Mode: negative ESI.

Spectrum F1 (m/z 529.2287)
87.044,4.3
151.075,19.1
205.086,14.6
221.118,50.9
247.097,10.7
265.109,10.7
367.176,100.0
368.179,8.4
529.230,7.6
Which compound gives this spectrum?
Tentative composition C25H37O12-. Energy setting: 27.5.
Peak formulas, by exact mass: 529.230: C25H37O12- precursor; 367.176: C19H27O7-; 265.109: C14H17O5-; 247.097: C14H15O4-; 221.118: C13H17O3-

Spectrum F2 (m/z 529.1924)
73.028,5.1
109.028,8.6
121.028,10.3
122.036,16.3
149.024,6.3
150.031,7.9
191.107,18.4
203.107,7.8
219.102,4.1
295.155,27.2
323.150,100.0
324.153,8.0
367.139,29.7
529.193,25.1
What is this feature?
Mass differences fit C6H10O5 to 367.139. Fragments with one fitting formula: 150.031 C6H4N3O2-, 122.036 C5H4N3O-. Energy setting: 27.5.

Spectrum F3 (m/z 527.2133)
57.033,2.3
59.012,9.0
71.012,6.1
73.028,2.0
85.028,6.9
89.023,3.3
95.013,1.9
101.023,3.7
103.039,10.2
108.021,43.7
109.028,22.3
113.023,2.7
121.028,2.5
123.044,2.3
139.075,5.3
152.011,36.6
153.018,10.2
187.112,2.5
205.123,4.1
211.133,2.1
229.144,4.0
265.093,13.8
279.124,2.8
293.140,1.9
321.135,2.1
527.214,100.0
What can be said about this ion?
Tentative composition C25H35O12-. The call may need more than this one scan. Energy setting: 27.5.

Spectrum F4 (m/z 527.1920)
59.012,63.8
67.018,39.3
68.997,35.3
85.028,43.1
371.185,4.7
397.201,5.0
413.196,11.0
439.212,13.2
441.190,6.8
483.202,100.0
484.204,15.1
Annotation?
Likely formula C28H32O10 ([M-H]-, ion C28H31O10-). Energy setting: 27.5.

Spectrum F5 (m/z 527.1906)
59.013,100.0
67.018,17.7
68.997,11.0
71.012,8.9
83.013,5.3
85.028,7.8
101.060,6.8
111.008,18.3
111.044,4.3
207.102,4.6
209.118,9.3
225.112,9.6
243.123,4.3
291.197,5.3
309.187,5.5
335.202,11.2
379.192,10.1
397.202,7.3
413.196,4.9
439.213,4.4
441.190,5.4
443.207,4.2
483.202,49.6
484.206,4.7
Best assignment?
Likely formula C28H32O10 ([M-H]-, ion C28H31O10-). Energy setting: 27.5.

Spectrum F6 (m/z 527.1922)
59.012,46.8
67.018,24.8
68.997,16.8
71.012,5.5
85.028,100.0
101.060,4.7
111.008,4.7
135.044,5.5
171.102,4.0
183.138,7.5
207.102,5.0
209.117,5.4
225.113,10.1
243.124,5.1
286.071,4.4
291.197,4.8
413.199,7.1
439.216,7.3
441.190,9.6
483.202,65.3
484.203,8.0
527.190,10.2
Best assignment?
Likely formula C28H32O10 ([M-H]-, ion C28H31O10-). Energy setting: 27.5.

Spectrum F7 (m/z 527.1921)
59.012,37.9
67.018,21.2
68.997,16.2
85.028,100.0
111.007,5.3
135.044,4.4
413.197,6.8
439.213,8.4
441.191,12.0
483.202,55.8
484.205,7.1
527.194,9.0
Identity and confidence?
Likely formula C28H32O10 ([M-H]-, ion C28H31O10-). Energy setting: 27.5.

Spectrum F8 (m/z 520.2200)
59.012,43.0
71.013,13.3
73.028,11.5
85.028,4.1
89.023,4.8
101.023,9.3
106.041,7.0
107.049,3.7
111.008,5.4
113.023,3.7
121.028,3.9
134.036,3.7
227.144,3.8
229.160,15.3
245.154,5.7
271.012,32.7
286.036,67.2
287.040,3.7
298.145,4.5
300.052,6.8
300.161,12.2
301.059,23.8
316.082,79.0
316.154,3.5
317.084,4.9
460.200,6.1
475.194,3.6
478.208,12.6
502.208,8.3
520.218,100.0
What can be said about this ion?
Tentative formulas, best first: C27H30N5O6- 0.44. Fragments with one fitting formula: 106.041 C5H4N3-. Energy setting: 27.5.

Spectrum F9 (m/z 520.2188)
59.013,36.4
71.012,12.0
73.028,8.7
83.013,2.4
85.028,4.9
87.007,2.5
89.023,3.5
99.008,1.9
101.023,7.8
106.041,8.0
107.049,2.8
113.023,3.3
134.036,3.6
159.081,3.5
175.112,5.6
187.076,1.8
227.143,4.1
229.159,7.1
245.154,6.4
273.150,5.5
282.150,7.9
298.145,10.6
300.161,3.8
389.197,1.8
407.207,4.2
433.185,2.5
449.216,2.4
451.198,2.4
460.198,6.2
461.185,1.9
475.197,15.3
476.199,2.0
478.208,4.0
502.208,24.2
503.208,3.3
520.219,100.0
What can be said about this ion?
The ion is C26H34NO10-. Energy setting: 27.5.
Peak formulas, by exact mass: 520.219: C26H34NO10- precursor; 502.208: C26H32NO9-; 478.208: C24H32NO9-; 475.197: C25H31O9-; 460.198: C24H30NO8-; 451.198: C23H31O9-; 407.207: C22H31O7-; 389.197: C22H29O6-; 300.161: C18H22NO3-; 298.145: C18H20NO3-; 282.150: C18H20NO2-; 273.150: C17H21O3-; 245.154: C16H21O2-; 229.159: C16H21O-; 187.076: C12H11O2-

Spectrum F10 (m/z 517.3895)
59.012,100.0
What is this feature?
The ion is C32H53O5-. Energy setting: 27.5.

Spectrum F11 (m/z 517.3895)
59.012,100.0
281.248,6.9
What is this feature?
The ion is C32H53O5-. Energy setting: 27.5.

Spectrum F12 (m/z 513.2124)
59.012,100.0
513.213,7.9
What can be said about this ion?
Tentative composition C28H33O9-. Energy setting: 27.5.

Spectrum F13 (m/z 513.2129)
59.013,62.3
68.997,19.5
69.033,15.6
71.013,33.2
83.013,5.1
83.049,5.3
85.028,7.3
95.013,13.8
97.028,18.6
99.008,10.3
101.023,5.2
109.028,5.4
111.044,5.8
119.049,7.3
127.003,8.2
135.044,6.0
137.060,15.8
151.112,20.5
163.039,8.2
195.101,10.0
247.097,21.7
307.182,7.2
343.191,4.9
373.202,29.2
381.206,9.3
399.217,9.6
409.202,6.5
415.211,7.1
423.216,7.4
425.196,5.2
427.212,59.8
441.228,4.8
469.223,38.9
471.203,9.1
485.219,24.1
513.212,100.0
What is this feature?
Mass differences fit CO to 485.219, C2H2O to 471.203, CO2 to 469.223, C3H2O3 to 427.212. Energy setting: 27.5.

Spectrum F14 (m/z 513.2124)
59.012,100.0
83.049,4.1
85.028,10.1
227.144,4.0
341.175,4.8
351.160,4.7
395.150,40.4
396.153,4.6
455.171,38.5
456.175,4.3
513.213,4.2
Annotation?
Tentative composition C28H33O9-. Energy setting: 27.5.

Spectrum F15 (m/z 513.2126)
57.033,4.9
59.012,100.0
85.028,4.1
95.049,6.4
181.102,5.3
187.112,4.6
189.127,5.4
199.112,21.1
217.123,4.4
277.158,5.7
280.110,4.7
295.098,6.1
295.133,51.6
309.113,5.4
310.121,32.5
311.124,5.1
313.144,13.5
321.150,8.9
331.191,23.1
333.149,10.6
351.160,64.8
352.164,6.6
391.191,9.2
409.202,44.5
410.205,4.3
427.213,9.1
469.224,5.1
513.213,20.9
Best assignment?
Likely formula C28H34O9 ([M-H]-, ion C28H33O9-). Energy setting: 27.5.
Possible structures for C28H34O9 [M-H]- (probability): CC(=O)OC1CC2C(C)(C)C(=O)C=CC2(C)C2CCC3(C)C(C4=CC(O)OC4=O)OC(=O)C4OC43C12C (0.15); CC(=O)OC1CC2C(C)(C)C(=O)C=CC2(C)C2CCC3(C)C(C4=CC(=O)OC4O)OC(=O)C4OC43C12C (0.04); none of these (0.81)
Peak formulas, by exact mass: 513.213: C28H33O9- precursor; 469.224: C27H33O7-; 427.213: C25H31O6-; 409.202: C25H29O5-; 391.191: C25H27O4-; 351.160: C22H23O4-; 331.191: C20H27O4-; 321.150: C21H21O3-; 313.144: C19H21O4-; 310.121: C19H18O4-•; 309.113: C19H17O4-; 295.133: C19H19O3-; 295.098: C18H15O4-; 199.112: C14H15O-; 181.102: C14H13-

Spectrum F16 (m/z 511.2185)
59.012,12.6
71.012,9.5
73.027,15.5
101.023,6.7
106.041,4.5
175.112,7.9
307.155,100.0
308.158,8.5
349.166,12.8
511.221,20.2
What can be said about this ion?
Likely formula C25H36O11 ([M-H]-, ion C25H35O11-). Energy setting: 27.5.
Peak formulas, by exact mass: 511.221: C25H35O11- precursor; 349.166: C19H25O6-; 307.155: C17H23O5-

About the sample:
Source given for the study: Citrus trifoliata
Instrument: Q Exactive
Study: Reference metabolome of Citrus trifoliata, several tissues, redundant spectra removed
